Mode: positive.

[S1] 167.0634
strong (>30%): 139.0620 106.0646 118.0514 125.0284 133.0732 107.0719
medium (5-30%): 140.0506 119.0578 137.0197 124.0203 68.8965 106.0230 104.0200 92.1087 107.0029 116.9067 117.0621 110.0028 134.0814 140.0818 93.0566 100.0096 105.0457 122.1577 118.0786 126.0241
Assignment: Ion formula probably C8H11N2S+. A better scan would help confirm this. Retention time: 40 s.
Chance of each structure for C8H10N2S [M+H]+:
  Ethionamide, CCc1cc(C(N)=S)ccn1 0.47
  something else 0.53
Assigned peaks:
  140.0506: C7H10NS+ (HCN lost)
  124.0203: C6H6NS+ (C2H5N lost)
  106.0646: C7H8N+ (CH3NS lost)
  105.0457: C6H5N2+ (C2H6S lost)

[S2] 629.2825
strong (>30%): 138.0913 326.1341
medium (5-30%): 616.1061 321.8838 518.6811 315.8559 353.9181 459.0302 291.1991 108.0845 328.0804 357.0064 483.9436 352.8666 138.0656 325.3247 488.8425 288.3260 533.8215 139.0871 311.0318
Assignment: Ion formula probably C34H42N2NaO8+. This ion alone may not settle the call. Much of the strong signal is not assigned to this ion. Retention time: 174 s.

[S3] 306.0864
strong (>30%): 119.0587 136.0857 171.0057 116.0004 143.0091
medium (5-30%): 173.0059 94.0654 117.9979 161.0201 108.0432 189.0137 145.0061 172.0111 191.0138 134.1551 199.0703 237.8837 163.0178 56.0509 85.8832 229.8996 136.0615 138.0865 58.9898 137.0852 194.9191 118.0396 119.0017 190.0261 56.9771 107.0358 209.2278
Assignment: Likely formula C12H12ClN7O ([M+H]+, ion C12H13ClN7O+). Retention time: 194 s.
Chance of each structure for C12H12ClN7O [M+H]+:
  N=C(NC(=O)c1nc(Cl)c(N)nc1N)Nc1ccccc1 0.19
  something else 0.81
Assigned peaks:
  199.0703: C9H7N6+
  171.0057: C5H4ClN4O+
  136.0857: C7H10N3+
  119.0587: C7H7N2+
  116.0004: C3H3ClN3+
  108.0432: C6H6NO+
  94.0654: C6H8N+
  56.0509: C3H6N+

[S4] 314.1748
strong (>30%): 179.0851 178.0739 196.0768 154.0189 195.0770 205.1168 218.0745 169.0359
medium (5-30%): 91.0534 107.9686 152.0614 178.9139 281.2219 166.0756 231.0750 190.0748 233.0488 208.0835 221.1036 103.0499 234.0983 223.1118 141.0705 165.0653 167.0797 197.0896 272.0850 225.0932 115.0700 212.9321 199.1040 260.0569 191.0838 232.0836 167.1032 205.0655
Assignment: Ion formula probably C19H24NO3+. Much of the strong signal is not assigned to this ion. Retention time: 205 s.

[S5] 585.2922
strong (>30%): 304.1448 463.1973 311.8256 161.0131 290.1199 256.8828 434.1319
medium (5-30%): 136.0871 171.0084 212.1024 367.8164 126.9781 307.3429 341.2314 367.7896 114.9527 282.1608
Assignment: Tentatively Phentolamine, Cc1ccc(N(CC2=NCCN2)c2cccc(O)c2)cc1 or a related isomer (C17H19N3O, [2M+Na]+). This ion alone may not settle the call. Retention time: 218 s.
Assigned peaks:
  304.1448: C19H18N3O+
  290.1199: C19H16NO2+
  282.1608: C17H20N3O+
  136.0871: C7H10N3+

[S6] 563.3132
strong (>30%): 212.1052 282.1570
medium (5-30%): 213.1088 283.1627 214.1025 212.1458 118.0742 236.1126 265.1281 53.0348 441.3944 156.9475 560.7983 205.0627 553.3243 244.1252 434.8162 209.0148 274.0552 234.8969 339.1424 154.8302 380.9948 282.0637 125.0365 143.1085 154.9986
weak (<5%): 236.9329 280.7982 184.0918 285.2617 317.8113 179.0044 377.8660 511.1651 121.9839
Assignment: Likely Phentolamine, Cc1ccc(N(CC2=NCCN2)c2cccc(O)c2)cc1 or a close isomer (C17H19N3O, [2M+H]+). This ion alone may not settle the call. Retention time: 219 s.
Assigned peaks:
  282.1570: C17H20N3O+
  236.1126: C10H14N5O2+
  212.1052: C14H14NO+

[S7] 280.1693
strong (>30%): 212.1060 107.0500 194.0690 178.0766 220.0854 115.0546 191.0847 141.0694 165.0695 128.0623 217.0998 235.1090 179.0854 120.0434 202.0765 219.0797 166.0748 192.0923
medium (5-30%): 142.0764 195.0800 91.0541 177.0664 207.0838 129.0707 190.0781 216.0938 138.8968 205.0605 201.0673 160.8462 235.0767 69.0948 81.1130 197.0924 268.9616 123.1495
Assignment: Tentatively Doxepin, CN(C)CCC=C1c2ccccc2COc2ccccc21 or a related isomer (C19H21NO, [M+H]+). Retention time: 222 s.
Chance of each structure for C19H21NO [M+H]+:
  Doxepin, CN(C)CCC=C1c2ccccc2COc2ccccc21 0.43
  something else 0.57
Assigned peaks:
  235.1090: C17H15O+ (C2H7N lost)
  217.0998: C17H13+ (C2H9NO lost)
  212.1060: C14H14NO+ (C5H8 lost)
  195.0800: C14H11O+ (C5H11N lost)
  191.0847: C15H11+ (C4H11NO lost)
  179.0854: C14H11+
  165.0695: C13H9+
  141.0694: C11H9+
  129.0707: C10H9+
  120.0434: C7H6NO+
  115.0546: C9H7+
  107.0500: C7H7O+
  91.0541: C7H7+

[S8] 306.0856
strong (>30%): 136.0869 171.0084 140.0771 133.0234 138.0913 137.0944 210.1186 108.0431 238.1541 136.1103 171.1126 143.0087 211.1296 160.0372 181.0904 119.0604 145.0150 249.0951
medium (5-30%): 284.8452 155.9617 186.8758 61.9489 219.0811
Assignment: [M+H]+ of C12H12ClN7O, probably N=C(NC(=O)c1nc(Cl)c(N)nc1N)Nc1ccccc1. Retention time: 228 s.

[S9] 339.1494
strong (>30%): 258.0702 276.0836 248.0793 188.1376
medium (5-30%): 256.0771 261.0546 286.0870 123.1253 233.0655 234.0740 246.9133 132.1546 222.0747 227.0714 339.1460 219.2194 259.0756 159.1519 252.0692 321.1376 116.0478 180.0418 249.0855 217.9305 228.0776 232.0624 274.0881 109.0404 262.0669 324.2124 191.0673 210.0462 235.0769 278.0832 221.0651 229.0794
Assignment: Ion formula probably C20H20FN2O2+. A better scan would help confirm this. Retention time: 229 s.
Chance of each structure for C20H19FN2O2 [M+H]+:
  CN(C)CCCC1(c2ccc(F)cc2)OC(=O)c2cc(C#N)ccc21 0.34
  something else 0.66
Assigned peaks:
  339.1460: C20H20FN2O2+ (precursor)
  321.1376: C20H18FN2O+ (H2O lost)
  276.0836: C18H11FNO+ (C2H9NO lost)
  262.0669: C17H9FNO+ (C3H11NO lost)
  258.0702: C18H9FN+ (C2H11NO2 lost)
  256.0771: C15H11FNO2+ (C5H9N lost)
  235.0769: C16H11O2+
  228.0776: C17H10N+
  116.0478: C8H6N+

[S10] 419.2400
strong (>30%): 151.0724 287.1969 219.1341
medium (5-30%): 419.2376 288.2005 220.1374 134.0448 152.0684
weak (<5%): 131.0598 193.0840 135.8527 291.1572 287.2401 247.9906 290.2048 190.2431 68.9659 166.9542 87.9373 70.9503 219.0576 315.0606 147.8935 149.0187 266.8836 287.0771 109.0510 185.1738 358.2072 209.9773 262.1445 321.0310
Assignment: Tentatively OCC1OC(n2cnc3c(NC4CCCC4)nc(NC4CCCC4)nc32)C(O)C1O or a related isomer (C20H30N6O4, [M+H]+). Retention time: 233 s.
Chance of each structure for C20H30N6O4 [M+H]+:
  OCC1OC(n2cnc3c(NC4CCCC4)nc(NC4CCCC4)nc32)C(O)C1O 0.35
  OCC1OC(n2c(NC3CCCC3)nc3c(NC4CCCC4)ncnc32)C(O)C1O 0.13
  Nc1ncnc2c1nc(N(C1CCCC1)C1CCCC1)n2C1OC(CO)C(O)C1O 0.05
  something else 0.47
Assigned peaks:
  419.2376: C20H31N6O4+ (precursor)
  287.1969: C15H23N6+
  131.0598: C8H7N2+

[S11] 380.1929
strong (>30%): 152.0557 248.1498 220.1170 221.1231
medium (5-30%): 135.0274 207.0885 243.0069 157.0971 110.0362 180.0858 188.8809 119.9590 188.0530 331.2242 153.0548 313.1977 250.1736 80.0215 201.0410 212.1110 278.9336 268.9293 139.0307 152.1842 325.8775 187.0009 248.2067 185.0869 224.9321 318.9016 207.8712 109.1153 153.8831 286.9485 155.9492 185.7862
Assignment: Ion formula probably C17H26N5O5+. Retention time: 236 s.
Assigned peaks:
  248.1498: C12H18N5O+
  221.1231: C7H17N4O4+
  201.0410: C9H5N4O2+
  157.0971: C7H13N2O2+
  153.0548: C8H9O3+
  135.0274: C4H7O5+

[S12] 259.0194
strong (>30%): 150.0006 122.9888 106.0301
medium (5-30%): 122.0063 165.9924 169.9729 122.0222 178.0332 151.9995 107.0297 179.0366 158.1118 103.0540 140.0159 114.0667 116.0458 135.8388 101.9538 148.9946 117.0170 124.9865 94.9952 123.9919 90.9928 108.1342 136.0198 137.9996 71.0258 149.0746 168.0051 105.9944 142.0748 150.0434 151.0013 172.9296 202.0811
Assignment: Tentatively ethoxzolamide, CCOc1ccc2nc(S(N)(=O)=O)sc2c1 (C9H10N2O3S2, [M+H]+). Retention time: 245 s.
Chance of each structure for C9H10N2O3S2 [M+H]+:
  ethoxzolamide, CCOc1ccc2nc(S(N)(=O)=O)sc2c1 0.61
  5-ethoxy-1,3-benzothiazole-2-sulfonamide, CCOc1ccc2sc(S(N)(=O)=O)nc2c1 0.09
  something else 0.30
Assigned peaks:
  178.0332: C9H8NOS+ (H3NO2S lost)
  169.9729: C6H4NOS2+ (C3H7NO2 lost)
  150.0006: C7H4NOS+
  140.0159: C6H6NOS+
  137.9996: C6H4NOS+
  136.0198: C7H6NS+
  122.0222: C6H4NO2+
  122.0063: C6H4NS+
  105.9944: C2H4NO2S+
  103.0540: C8H7+
  94.9952: C5H3S+

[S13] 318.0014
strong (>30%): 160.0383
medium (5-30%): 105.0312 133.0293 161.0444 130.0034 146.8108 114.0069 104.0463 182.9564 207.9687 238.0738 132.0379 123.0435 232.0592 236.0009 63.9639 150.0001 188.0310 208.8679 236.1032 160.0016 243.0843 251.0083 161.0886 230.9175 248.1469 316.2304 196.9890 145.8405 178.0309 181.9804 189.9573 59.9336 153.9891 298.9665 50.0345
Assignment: The ion is C11H13NO4PS2+. Retention time: 249 s.

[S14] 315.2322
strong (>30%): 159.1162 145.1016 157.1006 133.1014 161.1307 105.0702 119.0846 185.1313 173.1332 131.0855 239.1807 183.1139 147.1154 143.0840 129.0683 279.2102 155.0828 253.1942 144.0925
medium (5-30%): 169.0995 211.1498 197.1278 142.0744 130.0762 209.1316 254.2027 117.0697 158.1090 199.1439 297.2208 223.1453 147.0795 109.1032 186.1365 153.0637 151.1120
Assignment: Tentatively 17alpha-hydroxypregnenolone, CC(=O)C1(O)CCC2C3CC=C4CC(O)CCC4(C)C3CCC21C (C21H32O3, [M+H-H2O]+). Retention time: 295 s.
Chance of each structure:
  17alpha-hydroxypregnenolone, CC(=O)C1(O)CCC2C3CC=C4CC(O)CCC4(C)C3CCC21C as [M+H-H2O]+ 0.66
  16-Dehydropregnenolone, CC(=O)C1=CCC2C3CC=C4CC(O)CCC4(C)C3CCC12C as [M+H]+ 0.05
  7alpha-hydroxypregnenolone, CC(=O)C1CCC2C3C(O)C=C4CC(O)CCC4(C)C3CCC12C as [M+H-H2O]+ 0.04
  16alpha-hydroxypregnenolone, CC(=O)C1C(O)CC2C3CC=C4CC(O)CCC4(C)C3CCC21C as [M+H-H2O]+ 0.03
  something else 0.22
Assigned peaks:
  297.2208: C21H29O+ (H2O lost)
  279.2102: C21H27+ (2 H2O lost)
  253.1942: C19H25+ (C2H6O2 lost)
  239.1807: C18H23+ (C3H8O2 lost)
  211.1498: C16H19+
  185.1313: C14H17+
  173.1332: C13H17+
  169.0995: C13H13+
  161.1307: C12H17+
  159.1162: C12H15+
  157.1006: C12H13+
  151.1120: C10H15O+
  147.1154: C11H15+
  147.0795: C10H11O+
  145.1016: C11H13+
  143.0840: C11H11+
  133.1014: C10H13+
  131.0855: C10H11+
  129.0683: C10H9+
  119.0846: C9H11+
  117.0697: C9H9+
  105.0702: C8H9+

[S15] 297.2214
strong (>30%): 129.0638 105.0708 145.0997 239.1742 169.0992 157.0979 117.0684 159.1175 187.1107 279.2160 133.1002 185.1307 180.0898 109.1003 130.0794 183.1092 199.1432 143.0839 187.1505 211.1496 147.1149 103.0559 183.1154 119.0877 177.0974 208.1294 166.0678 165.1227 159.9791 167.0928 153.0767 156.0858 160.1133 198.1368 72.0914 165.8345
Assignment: Ion formula probably C21H29O+. Much of the strong signal is not assigned to this ion. Retention time: 295 s.

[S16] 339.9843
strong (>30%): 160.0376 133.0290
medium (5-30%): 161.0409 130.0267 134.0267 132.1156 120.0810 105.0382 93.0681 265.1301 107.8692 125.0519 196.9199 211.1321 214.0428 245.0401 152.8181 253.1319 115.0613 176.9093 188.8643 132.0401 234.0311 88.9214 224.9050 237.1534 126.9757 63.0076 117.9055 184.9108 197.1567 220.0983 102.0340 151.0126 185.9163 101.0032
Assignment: The ion is C11H12NNaO4PS2+. Retention time: 306 s.

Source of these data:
MS platform: maXis
Study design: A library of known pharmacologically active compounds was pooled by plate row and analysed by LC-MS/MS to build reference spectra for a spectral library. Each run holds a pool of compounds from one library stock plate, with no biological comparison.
Run type: standard
Extract: methanol
Dose: 10 µM
Study: NIH Pharmacologically Active Library
Repository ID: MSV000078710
